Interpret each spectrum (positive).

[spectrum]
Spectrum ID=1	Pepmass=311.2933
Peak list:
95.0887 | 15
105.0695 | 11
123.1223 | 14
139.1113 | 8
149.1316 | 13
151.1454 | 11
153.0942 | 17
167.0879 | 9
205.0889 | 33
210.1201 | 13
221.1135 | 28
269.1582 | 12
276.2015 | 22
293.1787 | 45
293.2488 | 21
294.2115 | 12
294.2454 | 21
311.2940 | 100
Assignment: Ion formula probably C20H39O2+. Elutes at 1.7 min.

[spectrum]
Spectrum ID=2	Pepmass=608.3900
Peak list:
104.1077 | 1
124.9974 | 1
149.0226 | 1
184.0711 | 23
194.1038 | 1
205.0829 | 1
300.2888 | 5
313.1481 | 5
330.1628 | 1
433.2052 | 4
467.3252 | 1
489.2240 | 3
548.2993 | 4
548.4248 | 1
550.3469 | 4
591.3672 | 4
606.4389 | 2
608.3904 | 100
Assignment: Ion formula probably C30H59NO9P+. Elutes at 1.8 min.

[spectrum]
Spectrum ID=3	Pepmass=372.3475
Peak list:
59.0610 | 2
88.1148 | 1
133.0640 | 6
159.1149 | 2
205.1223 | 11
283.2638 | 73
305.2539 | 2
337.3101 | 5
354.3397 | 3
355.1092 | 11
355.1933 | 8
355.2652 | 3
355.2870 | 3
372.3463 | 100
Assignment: [M]+ of C22H46NO3; a weak lead is 2-hexadecanoyloxyethyl-(2-hydroxyethyl)-dimethylazanium, CCCCCCCCCCCCCCCC(=O)OCC[N+](C)(C)CCO or something close to it. This scan alone may not settle the call. Elutes at 1.8 min.
Assigned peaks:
  283.2638 = C18H35O2+ loss of C4H11NO
  337.3101 = C22H41O2+ loss of H2O + NH3
  372.3463 = C22H46NO3+ (precursor)
Chance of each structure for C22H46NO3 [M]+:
  2-hexadecanoyloxyethyl-(2-hydroxyethyl)-dimethylazanium, CCCCCCCCCCCCCCCC(=O)OCC[N+](C)(C)CCO 61%
  none of these 39%

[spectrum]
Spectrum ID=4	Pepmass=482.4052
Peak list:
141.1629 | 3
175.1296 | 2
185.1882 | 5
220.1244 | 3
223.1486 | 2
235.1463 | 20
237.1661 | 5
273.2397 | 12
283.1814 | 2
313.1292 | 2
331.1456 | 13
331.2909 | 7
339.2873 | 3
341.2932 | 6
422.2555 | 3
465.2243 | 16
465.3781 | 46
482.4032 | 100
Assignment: Ion formula probably C25H56NO7+. This scan alone may not settle the call. Elutes at 1.8 min.

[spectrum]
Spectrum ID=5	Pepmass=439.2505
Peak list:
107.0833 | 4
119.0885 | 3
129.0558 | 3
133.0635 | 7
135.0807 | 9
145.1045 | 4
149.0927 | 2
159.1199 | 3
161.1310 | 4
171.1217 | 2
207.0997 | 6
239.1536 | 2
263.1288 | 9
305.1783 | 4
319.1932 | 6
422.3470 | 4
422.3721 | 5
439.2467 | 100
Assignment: Small ions: 135.0807 C9H11O+. Elutes at 1.9 min.

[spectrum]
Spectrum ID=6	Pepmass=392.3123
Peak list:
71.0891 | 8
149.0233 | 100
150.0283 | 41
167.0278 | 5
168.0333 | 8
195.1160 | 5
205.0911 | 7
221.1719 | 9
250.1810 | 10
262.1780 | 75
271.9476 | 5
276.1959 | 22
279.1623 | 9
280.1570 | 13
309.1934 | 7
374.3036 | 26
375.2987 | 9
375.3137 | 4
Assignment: Tentative formulas, best first: C22H43NNaO3+ 0.11. Elutes at 2.0 min.

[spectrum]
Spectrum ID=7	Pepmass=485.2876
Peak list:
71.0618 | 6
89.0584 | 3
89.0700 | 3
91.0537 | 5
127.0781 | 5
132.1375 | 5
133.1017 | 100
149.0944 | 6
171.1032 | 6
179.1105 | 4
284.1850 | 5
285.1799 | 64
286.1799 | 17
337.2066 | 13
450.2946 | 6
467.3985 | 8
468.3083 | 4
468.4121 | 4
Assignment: Small ions: 133.1017 C10H13+, 132.1375 C7H18NO+, 91.0537 C7H7+. Elutes at 2.0 min.

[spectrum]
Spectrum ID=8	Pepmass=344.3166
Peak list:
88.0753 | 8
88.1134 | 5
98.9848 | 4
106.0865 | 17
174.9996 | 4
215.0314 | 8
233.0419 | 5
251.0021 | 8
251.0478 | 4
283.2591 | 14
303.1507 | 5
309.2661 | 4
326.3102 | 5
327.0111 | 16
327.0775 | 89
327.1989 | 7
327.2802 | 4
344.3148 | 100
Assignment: Ion formula C20H42NO3+; adduct and structure open. Some main peaks are unassigned, so the spectrum may be mixed. Elutes at 2.2 min.

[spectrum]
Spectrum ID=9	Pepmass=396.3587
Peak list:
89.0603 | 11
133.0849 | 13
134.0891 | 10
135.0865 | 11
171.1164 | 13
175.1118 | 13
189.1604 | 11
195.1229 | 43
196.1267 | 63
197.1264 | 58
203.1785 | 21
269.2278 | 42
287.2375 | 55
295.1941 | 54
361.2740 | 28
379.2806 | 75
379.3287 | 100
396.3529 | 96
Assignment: Ion formula probably C21H48NO5+. What was isolated is the M+2 isotope of that ion. Elutes at 2.2 min.

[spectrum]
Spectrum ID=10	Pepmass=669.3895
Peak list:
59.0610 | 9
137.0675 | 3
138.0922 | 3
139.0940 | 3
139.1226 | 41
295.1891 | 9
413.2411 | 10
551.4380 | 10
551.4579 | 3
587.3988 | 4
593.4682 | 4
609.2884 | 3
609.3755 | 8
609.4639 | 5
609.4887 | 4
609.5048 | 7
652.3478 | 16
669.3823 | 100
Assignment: Small ions: 139.1226 C8H15N2+, 59.0610 C2H7N2+. Elutes at 2.2 min.

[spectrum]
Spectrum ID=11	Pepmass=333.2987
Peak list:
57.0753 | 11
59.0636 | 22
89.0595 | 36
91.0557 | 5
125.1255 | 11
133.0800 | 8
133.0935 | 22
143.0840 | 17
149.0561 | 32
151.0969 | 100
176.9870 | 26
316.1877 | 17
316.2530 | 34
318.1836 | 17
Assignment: Ion formula C19H41O4+; adduct and structure open. This scan alone may not settle the call. Elutes at 2.3 min.

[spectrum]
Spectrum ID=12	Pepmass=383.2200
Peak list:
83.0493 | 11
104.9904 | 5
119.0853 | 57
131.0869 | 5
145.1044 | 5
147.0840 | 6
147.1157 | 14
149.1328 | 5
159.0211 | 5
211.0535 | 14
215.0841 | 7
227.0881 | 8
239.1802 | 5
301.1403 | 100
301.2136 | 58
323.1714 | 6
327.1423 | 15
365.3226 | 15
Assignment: Small ions: 119.0853 C9H11+, 83.0493 C5H7O+. Elutes at 2.3 min.

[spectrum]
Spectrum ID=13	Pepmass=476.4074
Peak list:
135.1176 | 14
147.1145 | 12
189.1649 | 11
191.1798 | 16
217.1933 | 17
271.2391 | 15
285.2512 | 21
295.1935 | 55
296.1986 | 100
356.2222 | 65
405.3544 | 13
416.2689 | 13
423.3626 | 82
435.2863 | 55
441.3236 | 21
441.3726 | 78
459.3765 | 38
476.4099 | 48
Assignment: C30H54NO3+; most likely C30H50O3 as [M+NH4]+. No structure assigned. Elutes at 2.3 min.

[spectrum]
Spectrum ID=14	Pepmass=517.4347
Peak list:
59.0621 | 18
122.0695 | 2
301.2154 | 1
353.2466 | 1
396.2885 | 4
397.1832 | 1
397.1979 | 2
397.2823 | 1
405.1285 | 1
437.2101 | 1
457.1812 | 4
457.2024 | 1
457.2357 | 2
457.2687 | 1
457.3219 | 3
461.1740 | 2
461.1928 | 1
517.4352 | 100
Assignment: Ion formula probably C32H57N2O3+. Another ion of the same compound would help confirm this. Elutes at 2.3 min.

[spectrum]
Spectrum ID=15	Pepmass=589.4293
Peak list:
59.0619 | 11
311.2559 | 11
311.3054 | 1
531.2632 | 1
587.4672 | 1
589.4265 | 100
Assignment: Ion formula probably C30H62NaO9+. Another ion of the same compound would help confirm this. Elutes at 2.4 min.

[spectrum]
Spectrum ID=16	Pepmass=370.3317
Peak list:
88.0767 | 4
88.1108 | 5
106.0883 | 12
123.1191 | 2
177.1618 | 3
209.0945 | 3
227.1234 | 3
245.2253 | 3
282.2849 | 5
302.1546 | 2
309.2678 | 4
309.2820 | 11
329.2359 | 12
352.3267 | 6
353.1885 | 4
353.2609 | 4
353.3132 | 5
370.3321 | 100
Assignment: Ion formula probably C22H44NO3+. Elutes at 2.4 min.

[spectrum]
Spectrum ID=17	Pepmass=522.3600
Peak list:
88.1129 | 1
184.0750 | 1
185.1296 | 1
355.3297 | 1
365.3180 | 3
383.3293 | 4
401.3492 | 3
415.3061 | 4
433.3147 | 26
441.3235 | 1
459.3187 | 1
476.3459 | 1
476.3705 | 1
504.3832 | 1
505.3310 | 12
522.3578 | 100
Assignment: C30H52NO4S+; most likely C30H51NO4S as [M+H]+. No structure assigned. Elutes at 2.6 min.
Assigned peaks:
  88.1129 = C5H14N+
  184.0750 = C12H10NO+
  365.3180 = C27H41+
  383.3293 = C27H43O+
  415.3061 = C26H41NO3+•
  433.3147 = C27H45O2S+ loss of C3H7NO2
  522.3578 = C30H52NO4S+ (precursor)

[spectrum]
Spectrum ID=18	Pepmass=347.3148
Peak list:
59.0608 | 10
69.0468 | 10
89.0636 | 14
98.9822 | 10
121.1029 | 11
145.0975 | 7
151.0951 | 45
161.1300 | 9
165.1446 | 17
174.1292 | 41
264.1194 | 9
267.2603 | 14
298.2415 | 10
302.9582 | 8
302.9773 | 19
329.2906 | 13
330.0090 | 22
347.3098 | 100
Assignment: Ion formula probably C20H43O4+. This scan alone may not settle the call. Elutes at 2.8 min.

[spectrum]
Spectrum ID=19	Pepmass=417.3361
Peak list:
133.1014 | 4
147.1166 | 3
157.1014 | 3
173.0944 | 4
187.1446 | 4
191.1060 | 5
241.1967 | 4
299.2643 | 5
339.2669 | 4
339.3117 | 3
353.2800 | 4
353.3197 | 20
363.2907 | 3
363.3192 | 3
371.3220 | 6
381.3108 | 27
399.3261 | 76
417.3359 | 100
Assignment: C27H45O3+; most likely C27H44O3 as [M+H]+. No structure assigned. This scan alone may not settle the call. Elutes at 3.0 min.
Assigned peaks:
  133.1014 = C10H13+
  157.1014 = C12H13+
  191.1060 = C12H15O2+
  339.2669 = C24H35O+ loss of C3H10O2
  353.3197 = C26H41+ loss of CH2O2 + H2O
  399.3261 = C27H43O2+ loss of H2O
  417.3359 = C27H45O3+ (precursor)
Chance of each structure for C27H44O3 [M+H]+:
  5alpha,8alpha-epidioxycholest-6-en-3beta-ol, CC(C)CCCC(C)C1CCC2C1(C)CCC1C23C=CC2(CC(O)CCC12C)OO3 19%
  2,22,25-trideoxyecdysone, CC(C)CCCC(C)C1CCC2(O)C3=CC(=O)C4CC(O)CCC4(C)C3CCC12C 3%
  none of these 78%

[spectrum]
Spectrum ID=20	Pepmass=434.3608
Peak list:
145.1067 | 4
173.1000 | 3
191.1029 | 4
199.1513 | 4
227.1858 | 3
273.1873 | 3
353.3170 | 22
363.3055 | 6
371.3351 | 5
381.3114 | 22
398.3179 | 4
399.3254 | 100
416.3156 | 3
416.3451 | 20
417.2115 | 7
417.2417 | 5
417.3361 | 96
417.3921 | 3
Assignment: Ion formula probably C27H48NO3+. Another ion of the same compound would help confirm this. Elutes at 3.0 min.
Assigned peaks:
  363.3055 = C27H39+ loss of H9NO3
  399.3254 = C27H43O2+ loss of H2O + NH3
  417.3361 = C27H45O3+ loss of NH3

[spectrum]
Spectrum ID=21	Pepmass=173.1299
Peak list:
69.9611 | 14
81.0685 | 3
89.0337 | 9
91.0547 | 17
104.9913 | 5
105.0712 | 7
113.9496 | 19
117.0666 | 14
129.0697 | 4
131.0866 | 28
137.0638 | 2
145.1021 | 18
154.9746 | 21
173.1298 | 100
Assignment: Precursor loses C4H8 to 117.0666. Elutes at 3.0 min.

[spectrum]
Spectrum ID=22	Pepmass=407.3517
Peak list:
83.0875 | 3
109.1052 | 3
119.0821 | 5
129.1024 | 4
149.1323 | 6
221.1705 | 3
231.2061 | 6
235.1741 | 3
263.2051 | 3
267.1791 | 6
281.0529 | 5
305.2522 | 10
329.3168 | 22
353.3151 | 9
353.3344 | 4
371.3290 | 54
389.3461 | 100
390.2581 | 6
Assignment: Precursor loses 2 H2O to 371.3290. Small ions: 149.1323 C11H17+. Elutes at 3.0 min.

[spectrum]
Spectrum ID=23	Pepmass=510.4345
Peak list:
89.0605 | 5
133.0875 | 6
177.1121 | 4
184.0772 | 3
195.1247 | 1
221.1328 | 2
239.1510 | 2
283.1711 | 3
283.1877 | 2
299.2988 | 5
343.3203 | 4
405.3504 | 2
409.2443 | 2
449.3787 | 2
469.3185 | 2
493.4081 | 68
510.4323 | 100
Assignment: Precursor loses NH3 to 493.4081. Small ions: 89.0605 C4H9O2+. Elutes at 3.0 min.

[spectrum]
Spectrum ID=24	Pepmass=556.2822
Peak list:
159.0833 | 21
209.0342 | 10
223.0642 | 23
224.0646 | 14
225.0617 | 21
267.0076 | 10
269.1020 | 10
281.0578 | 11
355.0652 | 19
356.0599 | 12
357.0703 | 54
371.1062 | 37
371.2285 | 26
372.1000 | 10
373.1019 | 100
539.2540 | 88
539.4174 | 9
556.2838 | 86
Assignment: Tentative formulas, best first: C24H43N3NaO10+ 0.87; C30H42N3O5S+ 0.12. If right, neutral C24H43N3O10, [M+Na]+. Assuming C24H43N3NaO10+: peaks explained: 539.2540 C24H40N2NaO10+, 372.1000 C12H19N3NaO9+, 371.1062 C13H20N2NaO9+, 356.0599 C12H15NNaO10+, 355.0652 C13H16NaO10+, 269.1020 C13H17O6+, 224.0646 C7H11N3NaO4+. Precursor loses NH3 to 539.2540. Elutes at 3.0 min.

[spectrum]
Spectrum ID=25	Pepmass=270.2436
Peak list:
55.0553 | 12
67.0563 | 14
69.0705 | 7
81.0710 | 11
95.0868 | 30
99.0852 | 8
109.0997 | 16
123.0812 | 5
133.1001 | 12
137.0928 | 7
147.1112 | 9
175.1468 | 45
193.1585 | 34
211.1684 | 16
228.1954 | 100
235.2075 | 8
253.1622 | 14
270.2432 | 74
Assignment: Ion formula probably C16H32NO2+. This scan alone may not settle the call. Elutes at 3.0 min.
Assigned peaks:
  69.0705 = C5H9+
  123.0812 = C8H11O+
  133.1001 = C10H13+
  193.1585 = C13H21O+ loss of C3H11NO
  211.1684 = C13H23O2+ loss of C3H9N
  228.1954 = C13H26NO2+ loss of C3H6
  270.2432 = C16H32NO2+ (precursor)

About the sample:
Organism: Homo sapiens
Genotype: mock
Treatment: BSA-oleic acid
Medium: delipidated serum DMEM
Strain: HuH-7_Lok
Time: 24 hours
Material: cells
Method: positive mode QTOF
Dose: 200 uM
Data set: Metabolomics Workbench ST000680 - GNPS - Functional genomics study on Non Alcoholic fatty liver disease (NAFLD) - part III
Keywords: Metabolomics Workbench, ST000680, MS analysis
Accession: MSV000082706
